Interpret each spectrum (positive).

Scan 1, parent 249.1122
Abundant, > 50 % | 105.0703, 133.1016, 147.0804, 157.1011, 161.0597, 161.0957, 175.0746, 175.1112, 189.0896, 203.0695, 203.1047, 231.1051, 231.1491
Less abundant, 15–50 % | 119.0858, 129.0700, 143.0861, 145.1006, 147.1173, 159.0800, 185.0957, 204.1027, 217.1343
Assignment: Mass differences fit CH2O2 + H2O to 185.0957, C2H2O3 to 175.1112. By mass alone: 147.1173 C11H15+, 147.0804 C10H11O+, 143.0861 C11H11+, 133.1016 C10H13+, 129.0700 C10H9+, 119.0858 C9H11+, 105.0703 C8H9+. RT 3.0 min.

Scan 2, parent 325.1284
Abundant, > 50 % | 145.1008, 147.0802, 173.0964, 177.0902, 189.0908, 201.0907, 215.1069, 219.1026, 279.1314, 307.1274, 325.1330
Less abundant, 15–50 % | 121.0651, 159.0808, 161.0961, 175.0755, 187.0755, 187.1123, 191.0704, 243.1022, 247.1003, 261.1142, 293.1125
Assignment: Ion formula probably C16H21O7+. (p = 0.55). RT 3.1 min.
Assigned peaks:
m/z 121.0651 C8H9O+
m/z 145.1008 C11H13+ (C5H8O7 lost)
m/z 147.0802 C10H11O+ (C6H10O6 lost)
m/z 159.0808 C11H11O+ (C5H10O6 lost)
m/z 161.0961 C11H13O+ (C5H8O6 lost)
m/z 173.0964 C12H13O+ (C4H8O6 lost)
m/z 175.0755 C11H11O2+ (C5H10O5 lost)
m/z 187.0755 C12H11O2+ (C4H10O5 lost)
m/z 187.1123 C13H15O+ (C3H6O6 lost)
m/z 189.0908 C12H13O2+ (C4H8O5 lost)
m/z 191.0704 C11H11O3+ (C5H10O4 lost)
m/z 201.0907 C13H13O2+ (C3H8O5 lost)
m/z 215.1069 C14H15O2+ (C2H6O5 lost)
m/z 219.1026 C13H15O3+ (C3H6O4 lost)
m/z 243.1022 C15H15O3+ (CH6O4 lost)

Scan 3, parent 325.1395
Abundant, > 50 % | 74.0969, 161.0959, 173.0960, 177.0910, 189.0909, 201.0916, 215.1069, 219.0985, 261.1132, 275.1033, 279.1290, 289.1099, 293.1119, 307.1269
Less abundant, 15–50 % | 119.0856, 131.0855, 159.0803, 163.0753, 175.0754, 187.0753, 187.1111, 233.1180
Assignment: Ion formula probably C15H21N2O6+. A better scan would help confirm this. (p = 0.86). RT 3.1 min.
Assigned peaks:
m/z 74.0969 C4H12N+
m/z 119.0856 C9H11+
m/z 131.0855 C10H11+ (C5H10N2O6 lost)
m/z 159.0803 C11H11O+ (C4H10N2O5 lost)
m/z 161.0959 C11H13O+ (C4H8N2O5 lost)
m/z 163.0753 C10H11O2+ (C5H10N2O4 lost)
m/z 173.0960 C12H13O+ (C3H8N2O5 lost)
m/z 175.0754 C11H11O2+ (C4H10N2O4 lost)
m/z 177.0910 C11H13O2+ (C4H8N2O4 lost)
m/z 187.0753 C12H11O2+ (C3H10N2O4 lost)
m/z 189.0909 C12H13O2+ (C3H8N2O4 lost)
m/z 201.0916 C13H13O2+ (C2H8N2O4 lost)
m/z 215.1069 C14H15O2+ (CH6N2O4 lost)
m/z 219.0985 C8H15N2O5+ (C7H6O lost)
m/z 233.1180 C14H17O3+ (CH4N2O3 lost)
m/z 275.1033 C14H15N2O4+ (CH6O2 lost)

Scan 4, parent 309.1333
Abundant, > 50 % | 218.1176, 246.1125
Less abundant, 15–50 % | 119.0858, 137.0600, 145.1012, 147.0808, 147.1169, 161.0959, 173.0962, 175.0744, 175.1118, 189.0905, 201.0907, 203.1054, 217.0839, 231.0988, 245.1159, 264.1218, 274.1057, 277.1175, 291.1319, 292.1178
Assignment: Mass differences fit C6H10O5 to 147.0808. By mass alone: 173.0962 C12H13O+, 147.1169 C11H15+, 145.1012 C11H13+, 137.0600 C8H9O2+, 119.0858 C9H11+. RT 3.1 min.

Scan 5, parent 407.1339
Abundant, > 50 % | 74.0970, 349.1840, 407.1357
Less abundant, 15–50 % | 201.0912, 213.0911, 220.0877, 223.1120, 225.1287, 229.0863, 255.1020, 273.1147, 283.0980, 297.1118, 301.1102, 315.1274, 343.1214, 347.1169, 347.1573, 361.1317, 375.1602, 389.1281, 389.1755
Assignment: Ion formula probably C20H23O9+. RT 2.9 min.

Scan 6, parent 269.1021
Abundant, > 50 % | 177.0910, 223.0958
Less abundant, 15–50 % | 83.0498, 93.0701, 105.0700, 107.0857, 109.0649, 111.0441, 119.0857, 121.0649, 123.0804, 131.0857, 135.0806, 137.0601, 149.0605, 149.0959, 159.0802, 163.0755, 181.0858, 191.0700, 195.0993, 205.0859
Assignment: C13H17O6+; most likely C13H16O6 as [M+H]+. No structure assigned. (p = 0.84). RT 3.0 min.
Assigned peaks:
m/z 83.0498 C5H7O+ (C8H10O5 lost)
m/z 93.0701 C7H9+ (C6H8O6 lost)
m/z 105.0700 C8H9+ (C5H8O6 lost)
m/z 107.0857 C8H11+ (C5H6O6 lost)
m/z 109.0649 C7H9O+ (C6H8O5 lost)
m/z 111.0441 C6H7O2+ (C7H10O4 lost)
m/z 119.0857 C9H11+ (C4H6O6 lost)
m/z 121.0649 C8H9O+ (C5H8O5 lost)
m/z 123.0804 C8H11O+ (C5H6O5 lost)
m/z 131.0857 C10H11+ (C3H6O6 lost)
m/z 135.0806 C9H11O+ (C4H6O5 lost)
m/z 137.0601 C8H9O2+ (C5H8O4 lost)
m/z 149.0605 C9H9O2+ (C4H8O4 lost)
m/z 149.0959 C10H13O+ (C3H4O5 lost)
m/z 159.0802 C11H11O+ (C2H6O5 lost)
m/z 163.0755 C10H11O2+ (C3H6O4 lost)
m/z 177.0910 C11H13O2+ (C2H4O4 lost)
m/z 181.0858 C10H13O3+ (C3H4O3 lost)
m/z 191.0700 C11H11O3+ (C2H6O3 lost)
m/z 205.0859 C12H13O3+ (CH2O2 + H2O lost)

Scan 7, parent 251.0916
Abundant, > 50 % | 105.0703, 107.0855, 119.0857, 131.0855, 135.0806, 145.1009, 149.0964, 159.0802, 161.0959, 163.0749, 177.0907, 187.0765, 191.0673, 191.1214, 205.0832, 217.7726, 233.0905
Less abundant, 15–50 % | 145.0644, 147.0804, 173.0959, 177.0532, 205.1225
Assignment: Ion formula probably C13H15O5+. (p = 0.87). RT 3.0 min.
Assigned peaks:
m/z 105.0703 C8H9+ (C5H6O5 lost)
m/z 107.0855 C8H11+ (C5H4O5 lost)
m/z 119.0857 C9H11+ (C4H4O5 lost)
m/z 131.0855 C10H11+ (C3H4O5 lost)
m/z 135.0806 C9H11O+ (C4H4O4 lost)
m/z 145.0644 C10H9O+ (C3H6O4 lost)
m/z 145.1009 C11H13+ (C2H2O5 lost)
m/z 147.0804 C10H11O+ (C3H4O4 lost)
m/z 149.0964 C10H13O+ (C3H2O4 lost)
m/z 159.0802 C11H11O+ (C2H4O4 lost)
m/z 161.0959 C11H13O+ (C2H2O4 lost)
m/z 163.0749 C10H11O2+ (C3H4O3 lost)
m/z 173.0959 C12H13O+ (CH2O4 lost)
m/z 177.0907 C11H13O2+ (C2H2O3 lost)
m/z 187.0765 C12H11O2+ (CH2O2 + H2O lost)

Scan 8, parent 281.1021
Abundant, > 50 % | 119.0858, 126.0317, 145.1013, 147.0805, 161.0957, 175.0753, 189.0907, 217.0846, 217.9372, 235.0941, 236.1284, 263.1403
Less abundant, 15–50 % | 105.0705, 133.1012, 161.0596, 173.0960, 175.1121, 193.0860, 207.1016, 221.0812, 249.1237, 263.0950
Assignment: C14H17O6+; most likely C14H16O6 as [M+H]+. No structure assigned. (p = 0.86). RT 3.0 min.
Assigned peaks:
m/z 105.0705 C8H9+ (C6H8O6 lost)
m/z 119.0858 C9H11+ (C5H6O6 lost)
m/z 126.0317 C6H6O3+•
m/z 133.1012 C10H13+ (C4H4O6 lost)
m/z 145.1013 C11H13+ (C3H4O6 lost)
m/z 147.0805 C10H11O+ (C4H6O5 lost)
m/z 161.0596 C10H9O2+ (C4H8O4 lost)
m/z 161.0957 C11H13O+ (C3H4O5 lost)
m/z 173.0960 C12H13O+ (C2H4O5 lost)
m/z 175.0753 C11H11O2+ (C3H6O4 lost)
m/z 175.1121 C12H15O+ (C2H2O5 lost)
m/z 189.0907 C12H13O2+ (C2H4O4 lost)
m/z 193.0860 C11H13O3+ (C3H4O3 lost)
m/z 207.1016 C12H15O3+ (C2H2O3 lost)
m/z 221.0812 C12H13O4+ (C2H4O2 lost)
Chance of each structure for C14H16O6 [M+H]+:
12% CC12COC(=O)C1(O)C1CC3(CC(=O)O1)C2=CCC3O
5% CC12OC3(C)C4C(=O)OC1C1(C)OC4(C)C3C(=O)OC21
5% CC12OC3(C)C4OC(=O)C1C1(C)OC4(C)C3C(=O)OC21
78% not listed

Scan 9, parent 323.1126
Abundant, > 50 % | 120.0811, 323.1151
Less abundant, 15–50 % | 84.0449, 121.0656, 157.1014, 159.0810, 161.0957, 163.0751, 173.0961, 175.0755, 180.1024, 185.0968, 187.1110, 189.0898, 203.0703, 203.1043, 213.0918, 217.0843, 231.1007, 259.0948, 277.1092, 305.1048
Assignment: By mass alone: 173.0961 C12H13O+, 157.1014 C12H13+, 120.0811 C8H10N+, 84.0449 C4H6NO+. RT 3.2 min.

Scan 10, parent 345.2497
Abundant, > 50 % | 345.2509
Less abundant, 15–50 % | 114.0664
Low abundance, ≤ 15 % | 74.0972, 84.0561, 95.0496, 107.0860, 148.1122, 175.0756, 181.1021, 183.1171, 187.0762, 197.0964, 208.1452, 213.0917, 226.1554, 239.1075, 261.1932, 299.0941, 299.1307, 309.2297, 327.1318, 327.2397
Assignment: Ion formula probably C16H33N4O4+. (p = 0.59). RT 3.1 min.
Assigned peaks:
m/z 74.0972 C4H12N+
m/z 84.0561 C3H6N3+
m/z 95.0496 C6H7O+
m/z 107.0860 C8H11+
m/z 114.0664 C4H8N3O+
m/z 148.1122 C10H14N+ (C6H19N3O4 lost)
m/z 175.0756 C11H11O2+ (C5H22N4O2 lost)
m/z 181.1021 C14H13+ (C2H20N4O4 lost)
m/z 183.1171 C14H15+ (C2H18N4O4 lost)
m/z 187.0762 C12H11O2+ (C4H22N4O2 lost)
m/z 226.1554 C11H20N3O2+ (C5H13NO2 lost)
m/z 261.1932 C11H25N4O3+ (C5H8O lost)
m/z 309.2297 C16H29N4O2+ (2 H2O lost)
m/z 327.2397 C16H31N4O3+ (H2O lost)
m/z 345.2509 C16H33N4O4+ precursor

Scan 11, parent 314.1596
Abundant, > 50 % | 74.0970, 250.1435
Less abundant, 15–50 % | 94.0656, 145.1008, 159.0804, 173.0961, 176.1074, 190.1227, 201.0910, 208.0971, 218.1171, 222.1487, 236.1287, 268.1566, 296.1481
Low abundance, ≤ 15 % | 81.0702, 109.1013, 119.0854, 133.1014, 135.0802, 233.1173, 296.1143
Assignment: C15H24NO6+; most likely C15H23NO6 as [M+H]+. No structure assigned. (p = 0.85). RT 3.2 min.
Assigned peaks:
m/z 74.0970 C4H12N+
m/z 81.0702 C6H9+
m/z 94.0656 C6H8N+
m/z 109.1013 C8H13+
m/z 119.0854 C9H11+ (C6H13NO6 lost)
m/z 133.1014 C10H13+ (C5H11NO6 lost)
m/z 135.0802 C9H11O+ (C6H13NO5 lost)
m/z 145.1008 C11H13+ (C4H11NO6 lost)
m/z 159.0804 C11H11O+ (C4H13NO5 lost)
m/z 173.0961 C12H13O+ (C3H11NO5 lost)
m/z 176.1074 C11H14NO+ (C4H10O5 lost)
m/z 190.1227 C12H16NO+ (C3H8O5 lost)
m/z 201.0910 C13H13O2+ (C2H11NO4 lost)
m/z 208.0971 C11H14NO3+ (C4H10O3 lost)
m/z 222.1487 C13H20NO2+ (C2H4O4 lost)
m/z 233.1173 C14H17O3+ (CH7NO3 lost)
m/z 236.1287 C13H18NO3+ (C2H6O3 lost)
m/z 250.1435 C14H20NO3+ (CH2O2 + H2O lost)

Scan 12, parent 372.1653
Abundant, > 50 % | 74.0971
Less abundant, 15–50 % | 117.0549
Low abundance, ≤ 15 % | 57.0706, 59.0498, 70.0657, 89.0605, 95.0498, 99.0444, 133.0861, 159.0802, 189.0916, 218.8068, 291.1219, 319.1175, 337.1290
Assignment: Ion formula probably C17H26NO8+. (p = 0.54). RT 3.2 min.
Assigned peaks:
m/z 57.0706 C4H9+
m/z 59.0498 C3H7O+
m/z 70.0657 C4H8N+
m/z 74.0971 C4H12N+
m/z 89.0605 C4H9O2+
m/z 95.0498 C6H7O+
m/z 99.0444 C5H7O2+
m/z 117.0549 C5H9O3+
m/z 133.0861 C6H13O3+
m/z 159.0802 C11H11O+
m/z 189.0916 C12H13O2+ (C5H13NO6 lost)
m/z 319.1175 C17H19O6+ (2 H2O + NH3 lost)
m/z 337.1290 C17H21O7+ (H2O + NH3 lost)

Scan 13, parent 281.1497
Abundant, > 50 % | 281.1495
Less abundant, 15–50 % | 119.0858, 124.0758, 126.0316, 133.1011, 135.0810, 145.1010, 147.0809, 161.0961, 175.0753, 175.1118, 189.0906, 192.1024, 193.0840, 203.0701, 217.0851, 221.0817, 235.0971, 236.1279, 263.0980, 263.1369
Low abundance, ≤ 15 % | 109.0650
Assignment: Ion formula probably C14H21N2O4+. A better scan would help confirm this. (p = 0.77). RT 2.9 min.
Assigned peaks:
m/z 109.0650 C7H9O+ (C7H12N2O3 lost)
m/z 119.0858 C9H11+ (C5H10N2O4 lost)
m/z 124.0758 C7H10NO+ (C7H11NO3 lost)
m/z 126.0316 C6H6O3+•
m/z 133.1011 C10H13+ (C4H8N2O4 lost)
m/z 135.0810 C9H11O+ (C5H10N2O3 lost)
m/z 145.1010 C11H13+ (C3H8N2O4 lost)
m/z 147.0809 C10H11O+ (C4H10N2O3 lost)
m/z 161.0961 C11H13O+ (C3H8N2O3 lost)
m/z 175.0753 C11H11O2+ (C3H10N2O2 lost)
m/z 175.1118 C12H15O+ (C2H6N2O3 lost)
m/z 189.0906 C12H13O2+ (C2H8N2O2 lost)
m/z 192.1024 C11H14NO2+ (C3H7NO2 lost)
m/z 203.0701 C12H11O3+ (C2H10N2O lost)
m/z 221.0817 C12H13O4+ (C2H8N2 lost)
m/z 235.0971 C13H15O4+ (CH6N2 lost)
m/z 236.1279 C13H18NO3+ (CH3NO lost)
m/z 281.1495 C14H21N2O4+ precursor

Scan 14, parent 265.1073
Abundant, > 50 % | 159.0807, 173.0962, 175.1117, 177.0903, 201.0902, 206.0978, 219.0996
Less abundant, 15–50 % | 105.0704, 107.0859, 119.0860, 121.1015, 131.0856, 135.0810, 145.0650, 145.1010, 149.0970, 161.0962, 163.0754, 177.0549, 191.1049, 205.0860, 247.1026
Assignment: Ion formula C14H17O5+; adduct and structure open. (p = 0.96). RT 2.9 min.
Assigned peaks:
m/z 105.0704 C8H9+ (C6H8O5 lost)
m/z 107.0859 C8H11+ (C6H6O5 lost)
m/z 119.0860 C9H11+ (C5H6O5 lost)
m/z 121.1015 C9H13+ (C5H4O5 lost)
m/z 131.0856 C10H11+ (C4H6O5 lost)
m/z 135.0810 C9H11O+ (C5H6O4 lost)
m/z 145.0650 C10H9O+ (C4H8O4 lost)
m/z 145.1010 C11H13+ (C3H4O5 lost)
m/z 149.0970 C10H13O+ (C4H4O4 lost)
m/z 159.0807 C11H11O+ (C3H6O4 lost)
m/z 161.0962 C11H13O+ (C3H4O4 lost)
m/z 163.0754 C10H11O2+ (C4H6O3 lost)
m/z 173.0962 C12H13O+ (C2H4O4 lost)
m/z 175.1117 C12H15O+ (C2H2O4 lost)
m/z 177.0549 C10H9O3+ (C4H8O2 lost)
m/z 205.0860 C12H13O3+ (C2H4O2 lost)

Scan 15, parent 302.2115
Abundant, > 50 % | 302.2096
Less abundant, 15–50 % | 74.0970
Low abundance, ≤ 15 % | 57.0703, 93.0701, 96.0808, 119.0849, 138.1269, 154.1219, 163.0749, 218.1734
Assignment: Tentative formulas, best first: C19H28NO2+ (58% of fragment height). Top candidate: [M+H]+ of C19H27NO2. If C19H28NO2+: assigned ions: 163.0749 C10H11O2+, 119.0849 C9H11+, 96.0808 C6H10N+, 93.0701 C7H9+, 74.0970 C4H12N+, 57.0703 C4H9+. RT 3.0 min.

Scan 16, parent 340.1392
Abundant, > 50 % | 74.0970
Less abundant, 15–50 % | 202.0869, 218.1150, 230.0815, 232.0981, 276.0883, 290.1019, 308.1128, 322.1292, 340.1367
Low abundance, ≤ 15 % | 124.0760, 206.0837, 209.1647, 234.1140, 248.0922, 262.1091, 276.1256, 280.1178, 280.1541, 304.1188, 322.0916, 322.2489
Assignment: C16H22NO7+; most likely C16H21NO7 as [M+H]+. No structure assigned. (p = 0.86). RT 3.0 min.
Assigned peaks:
m/z 74.0970 C4H12N+
m/z 124.0760 C7H10NO+
m/z 202.0869 C12H12NO2+ (C4H10O5 lost)
m/z 230.0815 C13H12NO3+ (C3H10O4 lost)
m/z 232.0981 C13H14NO3+ (C3H8O4 lost)
m/z 234.1140 C13H16NO3+ (C3H6O4 lost)
m/z 248.0922 C13H14NO4+ (C3H8O3 lost)
m/z 276.0883 C14H14NO5+ (C2H8O2 lost)
m/z 280.1178 C14H18NO5+ (C2H4O2 lost)
m/z 304.1188 C16H18NO5+ (2 H2O lost)
m/z 308.1128 C15H18NO6+ (CH4O lost)
m/z 322.1292 C16H20NO6+ (H2O lost)
m/z 340.1367 C16H22NO7+ precursor

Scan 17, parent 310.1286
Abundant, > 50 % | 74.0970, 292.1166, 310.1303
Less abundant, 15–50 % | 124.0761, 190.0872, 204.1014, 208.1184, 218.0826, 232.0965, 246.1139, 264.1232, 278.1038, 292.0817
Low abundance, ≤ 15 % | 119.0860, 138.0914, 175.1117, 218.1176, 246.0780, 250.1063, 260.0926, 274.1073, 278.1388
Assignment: C15H20NO6+; most likely C15H19NO6 as [M+H]+. No structure assigned. (p = 0.83). RT 2.9 min.
Assigned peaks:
m/z 74.0970 C4H12N+
m/z 119.0860 C9H11+ (C6H9NO6 lost)
m/z 124.0761 C7H10NO+ (C8H10O5 lost)
m/z 138.0914 C8H12NO+ (C7H8O5 lost)
m/z 175.1117 C12H15O+ (C3H5NO5 lost)
m/z 190.0872 C11H12NO2+ (C4H8O4 lost)
m/z 218.0826 C12H12NO3+ (C3H8O3 lost)
m/z 218.1176 C13H16NO2+ (C2H4O4 lost)
m/z 232.0965 C13H14NO3+ (C2H6O3 lost)
m/z 246.1139 C14H16NO3+ (CH2O2 + H2O lost)
m/z 260.0926 C14H14NO4+ (CH6O2 lost)
m/z 264.1232 C14H18NO4+ (CH2O2 lost)
m/z 274.1073 C15H16NO4+ (2 H2O lost)
m/z 278.1038 C14H16NO5+ (CH4O lost)
m/z 310.1303 C15H20NO6+ precursor

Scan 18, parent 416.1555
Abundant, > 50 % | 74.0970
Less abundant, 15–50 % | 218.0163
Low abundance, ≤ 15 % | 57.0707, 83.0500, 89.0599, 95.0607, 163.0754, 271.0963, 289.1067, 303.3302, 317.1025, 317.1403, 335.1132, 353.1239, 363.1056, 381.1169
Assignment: Ion formula probably C18H26NO10+. A better scan would help confirm this. (p = 0.86). RT 2.9 min.
Assigned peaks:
m/z 57.0707 C4H9+
m/z 83.0500 C5H7O+
m/z 89.0599 C4H9O2+
m/z 163.0754 C10H11O2+
m/z 271.0963 C16H15O4+ (C2H11NO6 lost)
m/z 317.1025 C17H17O6+ (CH9NO4 lost)
m/z 335.1132 C17H19O7+ (CH7NO3 lost)
m/z 353.1239 C17H21O8+ (CH5NO2 lost)

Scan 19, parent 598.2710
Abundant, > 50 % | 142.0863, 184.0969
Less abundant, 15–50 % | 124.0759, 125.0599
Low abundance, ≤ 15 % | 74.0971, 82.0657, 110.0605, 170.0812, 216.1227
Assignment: Ion formula probably C25H44NO15+. (p = 0.54). RT 3.1 min.
Assigned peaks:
m/z 74.0971 C4H12N+
m/z 82.0657 C5H8N+
m/z 110.0605 C6H8NO+
m/z 124.0759 C7H10NO+
m/z 125.0599 C7H9O2+
m/z 142.0863 C7H12NO2+
m/z 170.0812 C8H12NO3+
m/z 184.0969 C9H14NO3+
m/z 216.1227 C10H18NO4+

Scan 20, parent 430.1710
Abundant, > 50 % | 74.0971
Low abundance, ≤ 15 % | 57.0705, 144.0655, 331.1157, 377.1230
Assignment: Ion formula probably C19H28NO10+. (p = 0.50). RT 3.0 min.
Assigned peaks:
m/z 57.0705 C4H9+
m/z 377.1230 C19H21O8+ (2 H2O + NH3 lost)

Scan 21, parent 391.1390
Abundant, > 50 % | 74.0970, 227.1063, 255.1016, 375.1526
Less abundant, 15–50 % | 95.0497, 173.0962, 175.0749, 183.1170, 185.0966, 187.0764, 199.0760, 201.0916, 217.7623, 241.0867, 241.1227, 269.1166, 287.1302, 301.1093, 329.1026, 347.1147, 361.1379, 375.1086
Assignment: C20H23O8+; most likely C20H22O8 as [M+H]+. No structure assigned. (p = 0.84). RT 3.1 min.
Assigned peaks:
m/z 95.0497 C6H7O+
m/z 173.0962 C12H13O+
m/z 175.0749 C11H11O2+
m/z 183.1170 C14H15+
m/z 185.0966 C13H13O+
m/z 187.0764 C12H11O2+
m/z 199.0760 C13H11O2+ (C7H12O6 lost)
m/z 201.0916 C13H13O2+ (C7H10O6 lost)
m/z 227.1063 C15H15O2+ (C5H8O6 lost)
m/z 241.0867 C15H13O3+ (C5H10O5 lost)
m/z 241.1227 C16H17O2+ (C4H6O6 lost)
m/z 255.1016 C16H15O3+ (C4H8O5 lost)
m/z 329.1026 C18H17O6+ (C2H6O2 lost)
m/z 375.1086 C19H19O8+ (CH4 lost)

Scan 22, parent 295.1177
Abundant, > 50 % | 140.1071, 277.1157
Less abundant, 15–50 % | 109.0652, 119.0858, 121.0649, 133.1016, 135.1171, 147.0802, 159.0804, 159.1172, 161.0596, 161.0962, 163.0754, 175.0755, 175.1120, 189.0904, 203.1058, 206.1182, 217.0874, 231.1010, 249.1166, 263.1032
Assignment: Mass differences fit C5H8O4 to 163.0754, C6H8O6 to 119.0858. By mass alone: 161.0962 C11H13O+, 159.1172 C12H15+, 159.0804 C11H11O+, 140.1071 C8H14NO+, 135.1171 C10H15+, 133.1016 C10H13+, 121.0649 C8H9O+, 119.0858 C9H11+, 109.0652 C7H9O+. RT 3.0 min.

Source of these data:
Source given for the study: environmental samples
Mass spectrometer: Q Exactive HF
Preparation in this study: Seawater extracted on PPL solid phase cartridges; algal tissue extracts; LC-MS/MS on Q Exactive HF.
Study design: Non-targeted LC-MS/MS of dissolved organic matter from kelp forest seawater (solid phase extracts) and of algal extracts from two sites. Water was sampled at benthos and mid-water positions along a series of numbered positions.
Setting: kelp forest site 2
Extract: PPL solid phase extraction
Material: seawater dissolved organic matter
Water position: Benthos
Data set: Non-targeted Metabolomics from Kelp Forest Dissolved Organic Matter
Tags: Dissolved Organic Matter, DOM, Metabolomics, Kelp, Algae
